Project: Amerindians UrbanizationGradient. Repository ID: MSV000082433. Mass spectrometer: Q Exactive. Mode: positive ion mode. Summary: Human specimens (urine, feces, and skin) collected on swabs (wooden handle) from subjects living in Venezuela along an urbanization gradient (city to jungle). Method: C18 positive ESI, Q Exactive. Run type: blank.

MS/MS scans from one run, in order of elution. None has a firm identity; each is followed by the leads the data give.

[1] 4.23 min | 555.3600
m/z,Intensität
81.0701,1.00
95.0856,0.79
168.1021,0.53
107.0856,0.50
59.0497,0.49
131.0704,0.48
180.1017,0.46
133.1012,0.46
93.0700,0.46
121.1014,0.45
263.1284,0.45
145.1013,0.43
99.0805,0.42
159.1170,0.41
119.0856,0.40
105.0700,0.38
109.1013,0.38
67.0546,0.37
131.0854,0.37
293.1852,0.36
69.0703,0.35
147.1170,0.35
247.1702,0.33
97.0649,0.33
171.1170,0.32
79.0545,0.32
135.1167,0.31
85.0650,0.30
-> Low-mass fragments fit 171.1170 C13H15+, 159.1170 C12H15+, 147.1170 C11H15+, 145.1013 C11H13+, 135.1167 C10H15+, 131.0854 C10H11+, 119.0856 C9H11+, 109.1013 C8H13+, 107.0856 C8H11+, 105.0700 C8H9+, 95.0856 C7H11+, 93.0700 C7H9+, 81.0701 C6H9+, 79.0545 C6H7+, 69.0703 C5H9+, 67.0546 C5H7+, 59.0497 C3H7O+.

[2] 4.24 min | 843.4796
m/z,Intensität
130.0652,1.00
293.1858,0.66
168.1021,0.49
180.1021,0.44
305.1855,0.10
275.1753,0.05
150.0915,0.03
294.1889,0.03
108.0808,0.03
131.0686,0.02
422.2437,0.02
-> Tentative composition C50H63N6O6+. Class: Indoles and derivatives.
Peak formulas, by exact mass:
- 305.1855: C17H25N2O3+
- 293.1858: C16H25N2O3+
- 275.1753: C16H23N2O2+
- 180.1021: C10H14NO2+
- 168.1021: C9H14NO2+
- 130.0652: C9H8N+

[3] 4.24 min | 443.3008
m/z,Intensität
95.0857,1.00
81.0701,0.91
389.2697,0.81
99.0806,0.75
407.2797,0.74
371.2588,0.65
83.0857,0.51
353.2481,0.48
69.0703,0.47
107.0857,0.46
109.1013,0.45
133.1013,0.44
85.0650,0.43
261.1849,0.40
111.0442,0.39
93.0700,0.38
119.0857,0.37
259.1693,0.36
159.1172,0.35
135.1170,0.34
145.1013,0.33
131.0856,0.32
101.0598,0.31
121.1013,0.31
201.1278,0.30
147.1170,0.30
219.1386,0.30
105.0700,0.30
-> Tentative composition C24H43O7+. This scan alone may not settle the call.
Peak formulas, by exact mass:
- 407.2797: C24H39O5+
- 389.2697: C24H37O4+
- 371.2588: C24H35O3+
- 353.2481: C24H33O2+
- 219.1386: C14H19O2+
- 201.1278: C14H17O+
- 159.1172: C12H15+
- 147.1170: C11H15+
- 145.1013: C11H13+
- 135.1170: C10H15+
- 131.0856: C10H11+
- 119.0857: C9H11+
- 111.0442: C6H7O2+
- 109.1013: C8H13+
- 107.0857: C8H11+
- 105.0700: C8H9+
- 101.0598: C5H9O2+
- 99.0806: C6H11O+
- 95.0857: C7H11+
- 93.0700: C7H9+
- 85.0650: C5H9O+
- 83.0857: C6H11+
- 81.0701: C6H9+
- 69.0703: C5H9+

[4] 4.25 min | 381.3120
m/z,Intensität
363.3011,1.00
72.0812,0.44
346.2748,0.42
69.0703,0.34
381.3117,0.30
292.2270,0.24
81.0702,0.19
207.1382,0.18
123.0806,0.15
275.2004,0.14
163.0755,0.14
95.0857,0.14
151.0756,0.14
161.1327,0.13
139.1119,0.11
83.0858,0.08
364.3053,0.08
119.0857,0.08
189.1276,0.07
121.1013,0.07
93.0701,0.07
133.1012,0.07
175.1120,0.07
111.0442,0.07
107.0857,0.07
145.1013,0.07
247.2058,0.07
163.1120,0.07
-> Tentative composition C22H41N2O3+.
Peak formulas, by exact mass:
- 381.3117: precursor
- 363.3011: C22H39N2O2+
- 346.2748: C22H36NO2+
- 292.2270: C18H30NO2+
- 247.2058: C17H27O+
- 207.1382: C13H19O2+
- 189.1276: C13H17O+
- 175.1120: C12H15O+
- 163.1120: C11H15O+
- 163.0755: C10H11O2+
- 161.1327: C12H17+
- 151.0756: C9H11O2+
- 145.1013: C11H13+
- 139.1119: C9H15O+
- 123.0806: C8H11O+
- 119.0857: C9H11+
- 111.0442: C6H7O2+
- 107.0857: C8H11+
- 95.0857: C7H11+
- 93.0701: C7H9+
- 83.0858: C6H11+
- 81.0702: C6H9+
- 72.0812: C4H10N+
- 69.0703: C5H9+

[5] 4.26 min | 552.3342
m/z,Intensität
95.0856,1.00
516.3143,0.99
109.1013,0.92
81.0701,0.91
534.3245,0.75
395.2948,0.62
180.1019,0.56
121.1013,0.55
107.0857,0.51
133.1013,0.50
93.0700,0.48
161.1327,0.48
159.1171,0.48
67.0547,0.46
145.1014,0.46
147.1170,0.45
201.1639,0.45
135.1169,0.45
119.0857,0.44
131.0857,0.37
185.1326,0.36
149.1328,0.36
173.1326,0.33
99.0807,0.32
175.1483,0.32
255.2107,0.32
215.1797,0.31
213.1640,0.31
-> Composition C30H50NO6S+; not identified further. This scan alone may not settle the call.
Peak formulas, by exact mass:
- 534.3245: C30H48NO5S+
- 516.3143: C30H46NO4S+
- 395.2948: C27H39O2+
- 255.2107: C19H27+
- 215.1797: C16H23+
- 213.1640: C16H21+
- 201.1639: C15H21+
- 185.1326: C14H17+
- 180.1019: C10H14NO2+
- 175.1483: C13H19+
- 173.1326: C13H17+
- 161.1327: C12H17+
- 159.1171: C12H15+
- 149.1328: C11H17+
- 147.1170: C11H15+
- 145.1014: C11H13+
- 135.1169: C10H15+
- 131.0857: C10H11+
- 119.0857: C9H11+
- 109.1013: C8H13+
- 107.0857: C8H11+
- 99.0807: C6H11O+
- 95.0856: C7H11+
- 93.0700: C7H9+
- 81.0701: C6H9+
- 67.0547: C5H7+

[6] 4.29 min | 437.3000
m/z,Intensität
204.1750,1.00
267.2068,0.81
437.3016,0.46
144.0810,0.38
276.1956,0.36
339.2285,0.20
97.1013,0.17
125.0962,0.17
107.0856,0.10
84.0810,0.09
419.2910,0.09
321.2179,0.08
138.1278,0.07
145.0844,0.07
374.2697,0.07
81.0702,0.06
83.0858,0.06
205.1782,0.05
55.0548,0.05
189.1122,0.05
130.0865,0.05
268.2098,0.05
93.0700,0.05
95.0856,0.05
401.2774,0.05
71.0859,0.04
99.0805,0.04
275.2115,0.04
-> Tentative composition C24H41N2O5+.
Peak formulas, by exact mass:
- 437.3016: precursor
- 419.2910: C24H39N2O4+
- 374.2697: C23H36NO3+
- 339.2285: C18H31N2O4+
- 321.2179: C18H29N2O3+
- 276.1956: C17H26NO2+
- 275.2115: C17H27N2O+
- 267.2068: C15H27N2O2+
- 204.1750: C14H22N+
- 189.1122: C9H17O4+
- 144.0810: C10H10N+
- 138.1278: C9H16N+
- 130.0865: C6H12NO2+
- 125.0962: C8H13O+
- 107.0856: C8H11+
- 99.0805: C6H11O+
- 97.1013: C7H13+
- 95.0856: C7H11+
- 93.0700: C7H9+
- 84.0810: C5H10N+
- 83.0858: C6H11+
- 81.0702: C6H9+
- 71.0859: C5H11+
- 55.0548: C4H7+

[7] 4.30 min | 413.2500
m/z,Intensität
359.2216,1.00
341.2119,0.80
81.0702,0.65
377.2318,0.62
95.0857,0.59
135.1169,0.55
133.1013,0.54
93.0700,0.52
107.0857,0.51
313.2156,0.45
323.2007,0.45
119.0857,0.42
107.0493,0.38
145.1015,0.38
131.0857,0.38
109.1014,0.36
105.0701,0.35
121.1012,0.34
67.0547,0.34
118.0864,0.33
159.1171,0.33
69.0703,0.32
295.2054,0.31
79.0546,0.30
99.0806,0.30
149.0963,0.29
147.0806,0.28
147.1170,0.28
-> Low-mass fragments fit 159.1171 C12H15+, 147.1170 C11H15+, 145.1015 C11H13+, 135.1169 C10H15+, 131.0857 C10H11+, 119.0857 C9H11+, 118.0864 C5H12NO2+, 109.1014 C8H13+, 107.0857 C8H11+, 105.0701 C8H9+, 95.0857 C7H11+, 93.0700 C7H9+, 81.0702 C6H9+, 79.0546 C6H7+, 69.0703 C5H9+, 67.0547 C5H7+.

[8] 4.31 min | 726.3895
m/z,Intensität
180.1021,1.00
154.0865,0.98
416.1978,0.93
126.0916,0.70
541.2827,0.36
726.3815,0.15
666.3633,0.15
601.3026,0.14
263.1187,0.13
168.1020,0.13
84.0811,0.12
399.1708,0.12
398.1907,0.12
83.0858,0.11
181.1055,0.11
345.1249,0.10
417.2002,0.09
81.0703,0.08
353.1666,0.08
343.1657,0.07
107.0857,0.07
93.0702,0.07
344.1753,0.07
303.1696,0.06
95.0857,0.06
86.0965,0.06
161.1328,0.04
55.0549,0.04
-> Low-mass fragments fit 107.0857 C8H11+, 95.0857 C7H11+, 93.0702 C7H9+, 86.0965 C5H12N+, 84.0811 C5H10N+, 83.0858 C6H11+, 81.0703 C6H9+.

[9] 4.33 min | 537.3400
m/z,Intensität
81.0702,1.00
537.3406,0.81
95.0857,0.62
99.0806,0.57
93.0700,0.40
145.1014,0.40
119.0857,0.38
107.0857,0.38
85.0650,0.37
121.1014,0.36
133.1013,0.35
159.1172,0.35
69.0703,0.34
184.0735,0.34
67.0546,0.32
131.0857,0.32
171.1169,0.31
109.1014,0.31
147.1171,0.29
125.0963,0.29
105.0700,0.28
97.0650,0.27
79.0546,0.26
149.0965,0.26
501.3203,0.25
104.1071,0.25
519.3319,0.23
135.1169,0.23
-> Ranked ion formulas (unconfirmed): C25H49N2O10+ (100% of fragment height). Precursor loses H2O to 519.3319, 2 H2O to 501.3203. Low-mass fragments fit 171.1169 C13H15+, 159.1172 C12H15+, 147.1171 C11H15+, 145.1014 C11H13+, 135.1169 C10H15+, 131.0857 C10H11+, 119.0857 C9H11+, 109.1014 C8H13+, 107.0857 C8H11+, 105.0700 C8H9+, 104.1071 C5H14NO+, 95.0857 C7H11+, 93.0700 C7H9+, 81.0702 C6H9+, 79.0546 C6H7+, 69.0703 C5H9+, 67.0546 C5H7+. Commonly read as 104.1071 (choline), though other structures fit.

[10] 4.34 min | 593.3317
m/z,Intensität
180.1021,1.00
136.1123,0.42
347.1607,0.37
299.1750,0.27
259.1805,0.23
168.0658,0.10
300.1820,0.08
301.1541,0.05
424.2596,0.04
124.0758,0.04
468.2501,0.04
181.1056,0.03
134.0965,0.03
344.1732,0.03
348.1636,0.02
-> Tentatively Urobilinogen, CCC1=C(C)C(Cc2[nH]c(Cc3[nH]c(CC4NC(=O)C(C)=C4CC)c(C)c3CCC(=O)O)c(CCC(=O)O)c2C)NC1=O (C33H44N4O6, [M+H]+). Class: Tetrapyrroles and derivatives.
Peak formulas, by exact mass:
- 424.2596: C25H34N3O3+
- 347.1607: C18H23N2O5+
- 301.1541: C17H21N2O3+
- 300.1820: C15H26NO5+
- 299.1750: C18H23N2O2+
- 259.1805: C16H23N2O+
- 180.1021: C10H14NO2+
- 168.0658: C8H10NO3+
- 136.1123: C9H14N+
- 124.0758: C7H10NO+
Possible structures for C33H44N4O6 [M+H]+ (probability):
- Urobilinogen, CCC1=C(C)C(Cc2[nH]c(Cc3[nH]c(CC4NC(=O)C(C)=C4CC)c(C)c3CCC(=O)O)c(CCC(=O)O)c2C)NC1=O: 0.61
- CCC1=C(C)C(Cc2[nH]c(Cc3[nH]c(CC4NC(=O)C(CC)=C4C)c(C)c3CCC(=O)O)c(CCC(=O)O)c2C)NC1=O: 0.08
- something else: 0.31

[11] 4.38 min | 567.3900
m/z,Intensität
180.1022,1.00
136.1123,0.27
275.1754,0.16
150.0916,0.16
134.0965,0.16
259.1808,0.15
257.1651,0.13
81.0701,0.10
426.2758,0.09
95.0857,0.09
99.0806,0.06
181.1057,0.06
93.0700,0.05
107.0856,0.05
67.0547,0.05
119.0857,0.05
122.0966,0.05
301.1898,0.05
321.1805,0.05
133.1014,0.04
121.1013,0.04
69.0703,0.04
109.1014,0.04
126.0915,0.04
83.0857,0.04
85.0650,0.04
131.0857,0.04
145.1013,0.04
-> Low-mass fragments fit 136.1123 C9H14N+, 134.0965 C9H12N+, 107.0856 C8H11+, 95.0857 C7H11+, 93.0700 C7H9+, 81.0701 C6H9+.

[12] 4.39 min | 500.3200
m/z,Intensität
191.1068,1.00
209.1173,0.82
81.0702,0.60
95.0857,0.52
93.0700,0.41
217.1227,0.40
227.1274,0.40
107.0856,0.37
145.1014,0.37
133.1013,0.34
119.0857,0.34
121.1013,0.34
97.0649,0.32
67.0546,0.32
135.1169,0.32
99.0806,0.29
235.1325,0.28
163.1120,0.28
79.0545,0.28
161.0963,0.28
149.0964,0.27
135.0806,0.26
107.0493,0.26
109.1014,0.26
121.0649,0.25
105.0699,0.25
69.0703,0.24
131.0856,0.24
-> Tentative composition C26H46NO8+.
Peak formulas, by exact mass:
- 235.1325: C14H19O3+
- 227.1274: C12H19O4+
- 217.1227: C14H17O2+
- 209.1173: C12H17O3+
- 191.1068: C12H15O2+
- 163.1120: C11H15O+
- 161.0963: C11H13O+
- 149.0964: C10H13O+
- 145.1014: C11H13+
- 135.1169: C10H15+
- 135.0806: C9H11O+
- 131.0856: C10H11+
- 121.0649: C8H9O+
- 119.0857: C9H11+
- 109.1014: C8H13+
- 107.0856: C8H11+
- 107.0493: C7H7O+
- 105.0699: C8H9+
- 99.0806: C6H11O+
- 97.0649: C6H9O+
- 95.0857: C7H11+
- 93.0700: C7H9+
- 81.0702: C6H9+
- 79.0545: C6H7+
- 69.0703: C5H9+
- 67.0546: C5H7+

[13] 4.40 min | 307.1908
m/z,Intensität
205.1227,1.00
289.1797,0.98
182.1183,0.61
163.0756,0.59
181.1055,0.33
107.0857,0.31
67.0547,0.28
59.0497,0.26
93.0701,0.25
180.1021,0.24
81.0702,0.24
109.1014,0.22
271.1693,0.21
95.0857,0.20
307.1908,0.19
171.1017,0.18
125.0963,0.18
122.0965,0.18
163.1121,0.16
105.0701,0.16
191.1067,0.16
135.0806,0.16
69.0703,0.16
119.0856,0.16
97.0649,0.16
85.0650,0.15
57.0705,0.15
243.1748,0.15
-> A weak lead: FA 18:5;O2, C18H26O4, [M+H]+.
Peak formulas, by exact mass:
- 307.1908: precursor
- 289.1797: C18H25O3+
- 271.1693: C18H23O2+
- 243.1748: C17H23O+
- 205.1227: C13H17O2+
- 191.1067: C12H15O2+
- 171.1017: C9H15O3+
- 163.1121: C11H15O+
- 163.0756: C10H11O2+
- 135.0806: C9H11O+
- 125.0963: C8H13O+
- 119.0856: C9H11+
- 109.1014: C8H13+
- 107.0857: C8H11+
- 105.0701: C8H9+
- 97.0649: C6H9O+
- 95.0857: C7H11+
- 93.0701: C7H9+
- 85.0650: C5H9O+
- 81.0702: C6H9+
- 69.0703: C5H9+
- 67.0547: C5H7+
- 59.0497: C3H7O+
- 57.0705: C4H9+

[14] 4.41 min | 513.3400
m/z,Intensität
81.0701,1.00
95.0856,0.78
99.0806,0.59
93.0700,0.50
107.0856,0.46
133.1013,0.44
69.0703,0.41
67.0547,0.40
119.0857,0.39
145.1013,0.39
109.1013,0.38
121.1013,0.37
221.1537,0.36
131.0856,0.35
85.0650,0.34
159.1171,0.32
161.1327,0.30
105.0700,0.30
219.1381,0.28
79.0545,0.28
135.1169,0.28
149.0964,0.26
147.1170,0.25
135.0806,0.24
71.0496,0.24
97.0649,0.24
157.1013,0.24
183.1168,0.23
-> Tentative composition C28H49O8+. This scan alone may not settle the call.
Peak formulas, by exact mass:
- 221.1537: C14H21O2+
- 219.1381: C14H19O2+
- 183.1168: C14H15+
- 161.1327: C12H17+
- 159.1171: C12H15+
- 157.1013: C12H13+
- 149.0964: C10H13O+
- 147.1170: C11H15+
- 145.1013: C11H13+
- 135.1169: C10H15+
- 135.0806: C9H11O+
- 131.0856: C10H11+
- 119.0857: C9H11+
- 109.1013: C8H13+
- 107.0856: C8H11+
- 105.0700: C8H9+
- 99.0806: C6H11O+
- 97.0649: C6H9O+
- 95.0856: C7H11+
- 93.0700: C7H9+
- 85.0650: C5H9O+
- 81.0701: C6H9+
- 79.0545: C6H7+
- 71.0496: C4H7O+
- 69.0703: C5H9+
- 67.0547: C5H7+

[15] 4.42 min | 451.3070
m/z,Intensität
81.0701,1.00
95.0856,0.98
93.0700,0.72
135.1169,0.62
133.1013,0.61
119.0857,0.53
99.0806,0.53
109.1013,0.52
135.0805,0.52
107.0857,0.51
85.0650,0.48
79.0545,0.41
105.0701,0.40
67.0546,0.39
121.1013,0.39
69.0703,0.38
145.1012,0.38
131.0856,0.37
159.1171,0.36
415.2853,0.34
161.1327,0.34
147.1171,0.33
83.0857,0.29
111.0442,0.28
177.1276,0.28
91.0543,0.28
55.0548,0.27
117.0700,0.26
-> Likely formula C26H42O6 ([M+H]+, ion C26H43O6+).
Peak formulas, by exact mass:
- 415.2853: C26H39O4+
- 177.1276: C12H17O+
- 161.1327: C12H17+
- 159.1171: C12H15+
- 147.1171: C11H15+
- 145.1012: C11H13+
- 135.1169: C10H15+
- 135.0805: C9H11O+
- 131.0856: C10H11+
- 119.0857: C9H11+
- 117.0700: C9H9+
- 111.0442: C6H7O2+
- 109.1013: C8H13+
- 107.0857: C8H11+
- 105.0701: C8H9+
- 99.0806: C6H11O+
- 95.0856: C7H11+
- 93.0700: C7H9+
- 91.0543: C7H7+
- 85.0650: C5H9O+
- 83.0857: C6H11+
- 81.0701: C6H9+
- 79.0545: C6H7+
- 69.0703: C5H9+
- 67.0546: C5H7+
- 55.0548: C4H7+

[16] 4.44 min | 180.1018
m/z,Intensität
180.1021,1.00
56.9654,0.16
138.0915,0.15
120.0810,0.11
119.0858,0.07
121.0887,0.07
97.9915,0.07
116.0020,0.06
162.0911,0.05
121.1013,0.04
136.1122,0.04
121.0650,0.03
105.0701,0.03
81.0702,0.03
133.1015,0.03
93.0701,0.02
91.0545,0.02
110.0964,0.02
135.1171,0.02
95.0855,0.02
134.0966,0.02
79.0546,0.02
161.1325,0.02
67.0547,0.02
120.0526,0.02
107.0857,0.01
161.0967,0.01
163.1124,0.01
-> Composition C10H14NO2+; not identified further.
Peak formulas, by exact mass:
- 180.1021: precursor
- 162.0911: C10H12NO+
- 138.0915: C8H12NO+
- 136.1122: C9H14N+
- 134.0966: C9H12N+
- 121.0650: C8H9O+
- 120.0810: C8H10N+
- 119.0858: C9H11+
- 110.0964: C7H12N+
- 107.0857: C8H11+
- 105.0701: C8H9+
- 95.0855: C7H11+
- 93.0701: C7H9+
- 91.0545: C7H7+
- 81.0702: C6H9+
- 79.0546: C6H7+
- 67.0547: C5H7+

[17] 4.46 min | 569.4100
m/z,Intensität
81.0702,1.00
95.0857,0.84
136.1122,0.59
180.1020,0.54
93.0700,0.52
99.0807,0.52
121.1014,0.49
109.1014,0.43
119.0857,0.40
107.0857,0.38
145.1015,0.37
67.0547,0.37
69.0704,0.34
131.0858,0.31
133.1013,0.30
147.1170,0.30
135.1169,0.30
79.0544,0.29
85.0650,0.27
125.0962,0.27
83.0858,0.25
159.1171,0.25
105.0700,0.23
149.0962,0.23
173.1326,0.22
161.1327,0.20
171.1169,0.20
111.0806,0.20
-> Ranked ion formulas (unconfirmed): C38H53N2O2+ (100% of fragment height). Low-mass fragments fit 173.1326 C13H17+, 171.1169 C13H15+, 161.1327 C12H17+, 159.1171 C12H15+, 147.1170 C11H15+, 145.1015 C11H13+, 136.1122 C9H14N+, 135.1169 C10H15+, 131.0858 C10H11+, 119.0857 C9H11+, 109.1014 C8H13+, 107.0857 C8H11+, 105.0700 C8H9+, 95.0857 C7H11+, 93.0700 C7H9+, 83.0858 C6H11+, 81.0702 C6H9+, 79.0544 C6H7+, 69.0704 C5H9+, 67.0547 C5H7+.

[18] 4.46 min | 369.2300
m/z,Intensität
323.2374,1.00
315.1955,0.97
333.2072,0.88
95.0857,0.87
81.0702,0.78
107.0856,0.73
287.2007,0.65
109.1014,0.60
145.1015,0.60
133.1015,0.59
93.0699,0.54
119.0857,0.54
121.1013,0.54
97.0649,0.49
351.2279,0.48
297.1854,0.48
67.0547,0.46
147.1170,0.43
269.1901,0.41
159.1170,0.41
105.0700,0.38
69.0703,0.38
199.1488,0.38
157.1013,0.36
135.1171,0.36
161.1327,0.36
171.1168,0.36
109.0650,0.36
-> Composition C20H33O6+; not identified further. Another ion of the same compound would help confirm this.
Peak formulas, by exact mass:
- 333.2072: C20H29O4+
- 315.1955: C20H27O3+
- 297.1854: C20H25O2+
- 287.2007: C19H27O2+
- 269.1901: C19H25O+
- 199.1488: C15H19+
- 171.1168: C13H15+
- 161.1327: C12H17+
- 159.1170: C12H15+
- 157.1013: C12H13+
- 147.1170: C11H15+
- 145.1015: C11H13+
- 135.1171: C10H15+
- 119.0857: C9H11+
- 109.1014: C8H13+
- 109.0650: C7H9O+
- 107.0856: C8H11+
- 105.0700: C8H9+
- 97.0649: C6H9O+
- 95.0857: C7H11+
- 93.0699: C7H9+
- 81.0702: C6H9+
- 69.0703: C5H9+
- 67.0547: C5H7+

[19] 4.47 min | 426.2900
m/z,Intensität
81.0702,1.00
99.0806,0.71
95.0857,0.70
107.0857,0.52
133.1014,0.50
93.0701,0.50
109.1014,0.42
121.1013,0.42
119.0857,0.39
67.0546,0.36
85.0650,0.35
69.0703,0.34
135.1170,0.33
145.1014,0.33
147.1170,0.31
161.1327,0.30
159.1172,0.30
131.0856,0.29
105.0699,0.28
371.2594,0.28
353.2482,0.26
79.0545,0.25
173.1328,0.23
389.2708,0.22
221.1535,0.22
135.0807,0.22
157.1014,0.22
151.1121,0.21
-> Tentative composition C24H41O6+. What was isolated is the M+1 isotope of that ion.
